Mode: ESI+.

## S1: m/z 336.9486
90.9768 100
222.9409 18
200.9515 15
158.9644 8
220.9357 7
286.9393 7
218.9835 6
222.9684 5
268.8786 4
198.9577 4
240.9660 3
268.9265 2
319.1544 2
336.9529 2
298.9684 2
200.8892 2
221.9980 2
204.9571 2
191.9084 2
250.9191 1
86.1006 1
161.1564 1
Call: Reads as inorganic or metal-containing ion. (p = 0.80). It comes off at 35 s.

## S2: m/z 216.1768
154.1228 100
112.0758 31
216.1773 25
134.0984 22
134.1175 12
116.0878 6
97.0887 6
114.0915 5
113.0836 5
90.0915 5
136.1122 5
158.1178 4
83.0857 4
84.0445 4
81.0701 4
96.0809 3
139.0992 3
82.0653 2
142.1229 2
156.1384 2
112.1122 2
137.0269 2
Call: No formula scored well. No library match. It comes off at 45 s.

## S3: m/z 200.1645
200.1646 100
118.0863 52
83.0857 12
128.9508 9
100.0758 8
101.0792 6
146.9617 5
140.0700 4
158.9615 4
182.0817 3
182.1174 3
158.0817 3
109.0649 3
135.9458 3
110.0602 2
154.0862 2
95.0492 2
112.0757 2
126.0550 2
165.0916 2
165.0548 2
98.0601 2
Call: Ion C11H22NO2+, likely [M+H]+ of C11H21NO2; structure open. (p = 0.85). It comes off at 89 s.
Assigned peaks: 83.0857 C6H11+; 95.0492 C6H7O+; 100.0758 C5H10NO+; 109.0649 C7H9O+; 110.0602 C6H8NO+; 118.0863 C5H12NO2+; 200.1646 C11H22NO2+ precursor

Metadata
Source given for the study: environmental samples
Acquired on: Q Exactive
Study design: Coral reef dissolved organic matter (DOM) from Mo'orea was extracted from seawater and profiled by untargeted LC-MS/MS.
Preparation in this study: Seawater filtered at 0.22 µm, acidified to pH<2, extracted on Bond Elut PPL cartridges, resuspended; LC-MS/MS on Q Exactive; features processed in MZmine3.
Method: Q Exactive LC-MS/MS, PPL extract
Setting: coral reef, Mo'orea
Material: seawater DOM (PPL extract)
Dataset: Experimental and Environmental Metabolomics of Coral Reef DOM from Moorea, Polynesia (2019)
